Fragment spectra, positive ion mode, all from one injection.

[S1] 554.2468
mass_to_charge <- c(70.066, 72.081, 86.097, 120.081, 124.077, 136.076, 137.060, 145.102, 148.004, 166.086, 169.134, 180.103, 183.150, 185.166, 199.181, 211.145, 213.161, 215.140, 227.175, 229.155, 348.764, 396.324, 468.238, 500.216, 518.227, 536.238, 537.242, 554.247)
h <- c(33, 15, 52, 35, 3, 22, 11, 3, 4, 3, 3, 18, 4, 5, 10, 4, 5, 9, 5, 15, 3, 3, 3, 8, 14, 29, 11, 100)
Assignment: Precursor loses H2O to 536.238, 2 H2O to 518.227, 3 H2O to 500.216. Low-mass fragments fit 145.102 C11H13+, 137.060 C8H9O2+, 136.076 C8H10NO+, 124.077 C7H10NO+, 120.081 C8H10N+, 86.097 C5H12N+, 72.081 C4H10N+, 70.066 C4H8N+. Formula candidates: C27H37N3NaO8+ (93% of fragment height). Eluted at 3.1 min.

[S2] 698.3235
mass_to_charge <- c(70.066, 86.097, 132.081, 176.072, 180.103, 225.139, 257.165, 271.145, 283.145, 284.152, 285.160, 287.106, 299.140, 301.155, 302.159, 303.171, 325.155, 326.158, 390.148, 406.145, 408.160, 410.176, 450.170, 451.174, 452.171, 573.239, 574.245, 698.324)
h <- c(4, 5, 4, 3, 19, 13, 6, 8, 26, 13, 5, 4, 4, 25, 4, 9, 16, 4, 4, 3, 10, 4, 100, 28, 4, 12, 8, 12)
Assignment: Ion C35H48N5O8S+, likely [M+H]+ of C35H47N5O8S; structure open. Likely class: Tetrapyrroles and derivatives. Eluted at 3.1 min.
Assigned peaks: 698.324: C35H48N5O8S+ precursor | 574.245: C33H36NO8+ | 573.239: C28H37N4O7S+ | 450.170: C21H28N3O6S+ | 408.160: C19H26N3O5S+ | 390.148: C19H24N3O4S+ | 303.171: C17H23N2O3+ | 284.152: C15H18N5O+ | 257.165: C16H21N2O+ | 180.103: C10H14NO2+ | 132.081: C9H10N+ | 86.097: C5H12N+

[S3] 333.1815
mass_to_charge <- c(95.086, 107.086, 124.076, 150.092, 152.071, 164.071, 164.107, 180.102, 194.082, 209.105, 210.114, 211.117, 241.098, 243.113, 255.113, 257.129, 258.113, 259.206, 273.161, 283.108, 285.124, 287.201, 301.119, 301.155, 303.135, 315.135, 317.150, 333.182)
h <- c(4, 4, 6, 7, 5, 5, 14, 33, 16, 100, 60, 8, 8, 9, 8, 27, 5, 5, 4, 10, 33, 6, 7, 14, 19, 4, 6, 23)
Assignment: Best ion formula, uncertain: C18H25N2O4+. Eluted at 3.1 min.
Assigned peaks: 333.182: C18H25N2O4+ precursor | 317.150: C17H21N2O4+ | 303.135: C16H19N2O4+ | 301.155: C17H21N2O3+ | 285.124: C16H17N2O3+ | 273.161: C16H21N2O2+ | 258.113: C15H16NO3+ | 257.129: C15H17N2O2+ | 255.113: C15H15N2O2+ | 243.113: C14H15N2O2+ | 210.114: C11H16NO3+ | 209.105: C11H15NO3+• | 194.082: C10H12NO3+ | 180.102: C10H14NO2+ | 164.107: C10H14NO+ | 164.071: C9H10NO2+ | 152.071: C8H10NO2+ | 150.092: C9H12NO+ | 124.076: C7H10NO+

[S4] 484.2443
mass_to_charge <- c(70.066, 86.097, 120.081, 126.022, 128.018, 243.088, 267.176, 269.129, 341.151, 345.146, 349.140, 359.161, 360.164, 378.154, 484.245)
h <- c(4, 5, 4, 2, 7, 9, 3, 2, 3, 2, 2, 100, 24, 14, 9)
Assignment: Best ion formula, uncertain: C26H34N3O6+. Eluted at 3.1 min.
Assigned peaks: 484.245: C26H34N3O6+ precursor | 359.161: C19H23N2O5+ | 243.088: C11H15O6+ | 86.097: C5H12N+ | 70.066: C4H8N+

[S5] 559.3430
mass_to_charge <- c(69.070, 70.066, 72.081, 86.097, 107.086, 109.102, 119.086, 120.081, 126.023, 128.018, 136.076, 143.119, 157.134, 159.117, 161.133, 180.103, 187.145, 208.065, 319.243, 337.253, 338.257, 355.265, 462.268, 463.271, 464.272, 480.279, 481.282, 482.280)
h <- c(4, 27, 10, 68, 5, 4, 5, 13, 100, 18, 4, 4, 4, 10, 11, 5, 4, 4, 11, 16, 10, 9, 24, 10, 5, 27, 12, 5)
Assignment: Best ion formula, uncertain: C28H51N2O7S+. Eluted at 3.1 min.
Assigned peaks: 480.279: C26H42NO5S+ | 462.268: C26H40NO4S+ | 337.253: C16H37N2O3S+ | 319.243: C16H35N2O2S+ | 208.065: C7H14NO4S+ | 187.145: C9H19N2O2+ | 180.103: C10H14NO2+ | 161.133: C12H17+ | 159.117: C12H15+ | 157.134: C8H17N2O+ | 143.119: C7H15N2O+ | 136.076: C8H10NO+ | 126.023: C2H8NO3S+ | 120.081: C8H10N+ | 119.086: C9H11+ | 109.102: C8H13+ | 107.086: C8H11+ | 86.097: C5H12N+ | 72.081: C4H10N+ | 70.066: C4H8N+ | 69.070: C5H9+
Candidates for C28H47NO7S [M+NH4]+, with the chance of each: CC(CCC(=O)NCCS(=O)(=O)O)C1CCC2C3C(=O)CC4CC(OCCO)CCC4(C)C3CCC12C (in silico) 0.11 | none of these 0.89

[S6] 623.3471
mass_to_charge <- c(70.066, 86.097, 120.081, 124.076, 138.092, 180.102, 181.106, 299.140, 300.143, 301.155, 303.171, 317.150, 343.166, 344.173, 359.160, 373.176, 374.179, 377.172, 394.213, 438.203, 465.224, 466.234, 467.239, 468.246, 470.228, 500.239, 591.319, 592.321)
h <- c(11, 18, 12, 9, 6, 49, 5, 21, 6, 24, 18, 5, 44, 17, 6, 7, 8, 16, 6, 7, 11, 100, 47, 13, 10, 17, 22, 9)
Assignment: Best ion formula, uncertain: C34H47N4O7+. Eluted at 3.2 min.
Assigned peaks: 591.319: C33H43N4O6+ | 500.239: C26H34N3O7+ | 466.234: C26H32N3O5+ | 438.203: C24H28N3O5+ | 394.213: C23H28N3O3+ | 377.172: C19H25N2O6+ | 373.176: C20H25N2O5+ | 359.160: C19H23N2O5+ | 344.173: C16H26NO7+ | 343.166: C19H23N2O4+ | 317.150: C17H21N2O4+ | 303.171: C17H23N2O3+ | 301.155: C17H21N2O3+ | 299.140: C17H19N2O3+ | 180.102: C10H14NO2+ | 138.092: C8H12NO+ | 124.076: C7H10NO+ | 120.081: C8H10N+ | 86.097: C5H12N+ | 70.066: C4H8N+

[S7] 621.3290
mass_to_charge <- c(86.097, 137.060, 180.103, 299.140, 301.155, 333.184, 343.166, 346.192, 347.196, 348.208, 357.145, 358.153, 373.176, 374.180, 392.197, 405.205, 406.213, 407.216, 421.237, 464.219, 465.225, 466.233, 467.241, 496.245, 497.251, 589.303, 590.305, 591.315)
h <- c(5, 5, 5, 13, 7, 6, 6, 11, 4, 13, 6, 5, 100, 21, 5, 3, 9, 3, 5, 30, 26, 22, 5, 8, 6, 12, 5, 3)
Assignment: Best ion formula, uncertain: C34H45N4O7+. Eluted at 3.2 min.
Assigned peaks: 589.303: C33H41N4O6+ | 496.245: C27H34N3O6+ | 466.233: C26H32N3O5+ | 464.219: C26H30N3O5+ | 406.213: C24H28N3O3+ | 392.197: C23H26N3O3+ | 373.176: C20H25N2O5+ | 357.145: C19H21N2O5+ | 348.208: C22H26N3O+ | 346.192: C22H24N3O+ | 343.166: C19H23N2O4+ | 301.155: C17H21N2O3+ | 299.140: C17H19N2O3+ | 180.103: C10H14NO2+ | 137.060: C8H9O2+ | 86.097: C5H12N+

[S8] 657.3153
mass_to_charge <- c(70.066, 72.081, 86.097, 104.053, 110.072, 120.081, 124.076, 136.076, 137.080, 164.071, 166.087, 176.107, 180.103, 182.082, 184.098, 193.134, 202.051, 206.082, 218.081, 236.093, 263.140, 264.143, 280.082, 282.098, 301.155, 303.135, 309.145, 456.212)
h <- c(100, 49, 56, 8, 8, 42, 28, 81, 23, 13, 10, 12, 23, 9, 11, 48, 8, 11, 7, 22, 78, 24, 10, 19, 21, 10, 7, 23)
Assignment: Low-mass fragments fit 136.076 C8H10NO+, 124.076 C7H10NO+, 120.081 C8H10N+, 110.072 C5H8N3+, 86.097 C5H12N+, 72.081 C4H10N+, 70.066 C4H8N+. Eluted at 3.2 min.

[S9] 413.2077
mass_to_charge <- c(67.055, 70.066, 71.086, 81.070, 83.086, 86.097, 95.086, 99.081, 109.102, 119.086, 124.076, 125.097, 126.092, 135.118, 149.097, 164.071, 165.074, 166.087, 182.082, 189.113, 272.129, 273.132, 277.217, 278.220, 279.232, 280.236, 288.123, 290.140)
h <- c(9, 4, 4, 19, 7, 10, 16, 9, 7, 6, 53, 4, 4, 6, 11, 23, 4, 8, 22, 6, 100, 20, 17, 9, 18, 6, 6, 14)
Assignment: Best ion formula, uncertain: C23H29N2O5+. Eluted at 3.2 min.
Assigned peaks: 290.140: C16H20NO4+ | 288.123: C16H18NO4+ | 272.129: C16H18NO3+ | 189.113: C9H17O4+ | 182.082: C9H12NO3+ | 166.087: C9H12NO2+ | 164.071: C9H10NO2+ | 149.097: C10H13O+ | 135.118: C10H15+ | 126.092: C7H12NO+ | 124.076: C7H10NO+ | 119.086: C9H11+ | 109.102: C8H13+ | 99.081: C6H11O+ | 95.086: C7H11+ | 86.097: C5H12N+ | 83.086: C6H11+ | 81.070: C6H9+ | 71.086: C5H11+ | 70.066: C4H8N+ | 67.055: C5H7+

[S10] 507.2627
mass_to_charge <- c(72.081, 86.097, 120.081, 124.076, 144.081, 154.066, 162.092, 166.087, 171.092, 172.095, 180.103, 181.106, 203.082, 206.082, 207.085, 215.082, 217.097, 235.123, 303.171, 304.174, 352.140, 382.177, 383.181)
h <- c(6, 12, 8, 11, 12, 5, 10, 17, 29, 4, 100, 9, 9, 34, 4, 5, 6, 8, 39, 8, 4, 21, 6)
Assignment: Low-mass fragments fit 171.092 C11H11N2+, 144.081 C10H10N+, 124.076 C7H10NO+, 120.081 C8H10N+, 86.097 C5H12N+, 72.081 C4H10N+. Eluted at 3.2 min.

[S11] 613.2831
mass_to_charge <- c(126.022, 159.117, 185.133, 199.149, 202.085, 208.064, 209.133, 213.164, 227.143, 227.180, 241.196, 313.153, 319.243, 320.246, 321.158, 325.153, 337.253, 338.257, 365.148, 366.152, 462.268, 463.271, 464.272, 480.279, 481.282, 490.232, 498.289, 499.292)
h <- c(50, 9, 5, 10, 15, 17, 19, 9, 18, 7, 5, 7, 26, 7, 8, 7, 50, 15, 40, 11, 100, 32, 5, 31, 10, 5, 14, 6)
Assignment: The ion is C26H49N2O10S2+. Eluted at 3.2 min.
Assigned peaks: 490.232: C23H40NO6S2+ | 365.148: C16H29O5S2+ | 241.196: C18H25+ | 227.180: C17H23+ | 227.143: C16H19O+ | 213.164: C16H21+ | 208.064: C7H14NO4S+ | 199.149: C15H19+ | 185.133: C14H17+ | 159.117: C12H15+ | 126.022: C2H8NO3S+

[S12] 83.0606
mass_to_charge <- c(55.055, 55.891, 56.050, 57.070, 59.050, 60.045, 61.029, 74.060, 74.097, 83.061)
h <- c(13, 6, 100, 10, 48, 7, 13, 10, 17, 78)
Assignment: Tentatively Fomepizole, Cc1cn[nH]c1 (C4H6N2, [M+H]+). Eluted at 3.3 min.

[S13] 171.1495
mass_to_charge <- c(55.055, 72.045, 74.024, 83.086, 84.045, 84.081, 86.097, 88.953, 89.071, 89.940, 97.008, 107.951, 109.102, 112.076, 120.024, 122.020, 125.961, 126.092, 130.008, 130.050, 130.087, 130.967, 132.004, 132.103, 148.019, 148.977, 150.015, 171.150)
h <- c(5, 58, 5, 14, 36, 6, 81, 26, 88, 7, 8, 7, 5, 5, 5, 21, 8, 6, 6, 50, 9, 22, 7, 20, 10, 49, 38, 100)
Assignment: Ion C9H19N2O+, likely [M+H]+ of C9H18N2O; structure open. A better scan would help confirm this. Eluted at 3.3 min.
Assigned peaks: 171.150: C9H19N2O+ precursor | 126.092: C7H12NO+ | 112.076: C6H10NO+ | 109.102: C8H13+ | 89.071: C3H9N2O+ | 86.097: C5H12N+ | 84.081: C5H10N+ | 84.045: C4H6NO+ | 83.086: C6H11+ | 72.045: C3H6NO+ | 55.055: C4H7+

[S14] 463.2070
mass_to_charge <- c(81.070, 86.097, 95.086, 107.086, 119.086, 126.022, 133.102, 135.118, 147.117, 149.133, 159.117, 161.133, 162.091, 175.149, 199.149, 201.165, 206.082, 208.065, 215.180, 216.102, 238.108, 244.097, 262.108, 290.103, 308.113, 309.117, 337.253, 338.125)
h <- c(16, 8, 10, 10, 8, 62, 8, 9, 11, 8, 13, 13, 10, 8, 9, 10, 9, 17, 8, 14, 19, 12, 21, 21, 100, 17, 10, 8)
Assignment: Low-mass fragments fit 161.133 C12H17+, 159.117 C12H15+, 149.133 C11H17+, 147.117 C11H15+, 135.118 C10H15+, 133.102 C10H13+, 119.086 C9H11+, 107.086 C8H11+, 95.086 C7H11+, 86.097 C5H12N+, 81.070 C6H9+. Eluted at 3.3 min.

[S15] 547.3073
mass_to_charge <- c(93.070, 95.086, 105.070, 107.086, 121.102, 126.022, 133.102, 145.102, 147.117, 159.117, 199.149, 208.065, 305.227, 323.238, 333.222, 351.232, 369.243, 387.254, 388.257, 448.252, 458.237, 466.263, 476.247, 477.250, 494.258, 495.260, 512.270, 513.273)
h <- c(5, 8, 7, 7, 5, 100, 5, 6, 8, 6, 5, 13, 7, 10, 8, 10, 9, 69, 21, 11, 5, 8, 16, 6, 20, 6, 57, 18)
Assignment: Precursor loses H2O + NH3 to 512.270. Low-mass fragments fit 159.117 C12H15+, 147.117 C11H15+, 145.102 C11H13+, 133.102 C10H13+, 121.102 C9H13+, 107.086 C8H11+, 105.070 C8H9+, 95.086 C7H11+, 93.070 C7H9+. Formula candidates: C26H47N2O8S+ (92% of fragment height). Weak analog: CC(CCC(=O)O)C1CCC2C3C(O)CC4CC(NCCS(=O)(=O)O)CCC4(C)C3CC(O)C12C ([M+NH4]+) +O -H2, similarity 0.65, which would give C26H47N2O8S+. Eluted at 3.3 min.

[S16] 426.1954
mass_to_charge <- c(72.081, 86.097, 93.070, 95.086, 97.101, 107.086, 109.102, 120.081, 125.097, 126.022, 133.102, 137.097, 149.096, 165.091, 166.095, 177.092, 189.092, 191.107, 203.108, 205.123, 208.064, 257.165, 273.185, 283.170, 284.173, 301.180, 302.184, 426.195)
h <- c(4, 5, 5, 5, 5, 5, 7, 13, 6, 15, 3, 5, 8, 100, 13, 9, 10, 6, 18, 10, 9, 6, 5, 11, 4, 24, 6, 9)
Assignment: Ion C21H32NO6S+, likely [M+H]+ of C21H31NO6S; structure open. Eluted at 3.3 min.
Assigned peaks: 426.195: C21H32NO6S+ precursor | 301.180: C19H25O3+ | 283.170: C19H23O2+ | 273.185: C18H25O2+ | 208.064: C7H14NO4S+ | 205.123: C13H17O2+ | 203.108: C13H15O2+ | 191.107: C12H15O2+ | 189.092: C12H13O2+ | 177.092: C11H13O2+ | 165.091: C10H13O2+ | 149.096: C10H13O+ | 137.097: C9H13O+ | 126.022: C2H8NO3S+ | 125.097: C8H13O+ | 120.081: C8H10N+ | 109.102: C8H13+ | 107.086: C8H11+ | 97.101: C7H13+ | 95.086: C7H11+ | 93.070: C7H9+ | 86.097: C5H12N+ | 72.081: C4H10N+

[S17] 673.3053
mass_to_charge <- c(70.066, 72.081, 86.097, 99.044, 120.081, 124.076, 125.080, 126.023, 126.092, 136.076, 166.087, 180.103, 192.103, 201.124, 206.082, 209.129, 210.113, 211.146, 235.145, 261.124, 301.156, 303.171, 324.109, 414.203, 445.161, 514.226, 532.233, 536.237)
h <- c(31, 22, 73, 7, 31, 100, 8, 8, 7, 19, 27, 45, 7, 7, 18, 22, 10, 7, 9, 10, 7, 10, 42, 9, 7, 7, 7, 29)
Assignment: Best ion formula, uncertain: C28H53N2O12S2+. Another ion of the same compound would help confirm this. Eluted at 3.3 min.
Assigned peaks: 536.237: C24H42NO8S2+ | 303.171: C17H23N2O3+ | 301.156: C17H21N2O3+ | 261.124: C14H17N2O3+ | 235.145: C13H19N2O2+ | 211.146: C11H19N2O2+ | 210.113: C11H16NO3+ | 209.129: C11H17N2O2+ | 206.082: C11H12NO3+ | 201.124: C9H17N2O3+ | 192.103: C11H14NO2+ | 180.103: C10H14NO2+ | 166.087: C9H12NO2+ | 136.076: C8H10NO+ | 126.092: C7H12NO+ | 126.023: C2H8NO3S+ | 124.076: C7H10NO+ | 120.081: C8H10N+ | 99.044: C5H7O2+ | 86.097: C5H12N+ | 72.081: C4H10N+ | 70.066: C4H8N+

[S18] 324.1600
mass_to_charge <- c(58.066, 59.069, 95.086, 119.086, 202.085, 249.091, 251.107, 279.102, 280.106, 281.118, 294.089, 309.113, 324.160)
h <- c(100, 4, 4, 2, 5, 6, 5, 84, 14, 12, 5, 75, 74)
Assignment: Ion C20H22NO3+, likely [M+H]+ of C20H21NO3; structure open. Eluted at 3.3 min.
Assigned peaks: 324.160: C20H22NO3+ precursor | 281.118: C18H17O3+ | 279.102: C18H15O3+ | 251.107: C17H15O2+ | 249.091: C17H13O2+ | 95.086: C7H11+ | 58.066: C3H8N+

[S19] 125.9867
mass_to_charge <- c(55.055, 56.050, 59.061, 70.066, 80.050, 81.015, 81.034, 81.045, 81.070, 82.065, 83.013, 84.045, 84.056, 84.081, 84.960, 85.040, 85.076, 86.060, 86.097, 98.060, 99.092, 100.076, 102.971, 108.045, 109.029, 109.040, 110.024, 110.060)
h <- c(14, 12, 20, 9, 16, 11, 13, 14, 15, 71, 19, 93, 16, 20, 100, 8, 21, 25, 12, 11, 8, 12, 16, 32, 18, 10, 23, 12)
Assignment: Unassigned. Eluted at 3.3 min.

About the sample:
Organism: Mus musculus
MS platform: Q-Exactive
Material: feces
Genotype: Apoe knockout
Study: ApoEKO IHC mousegut
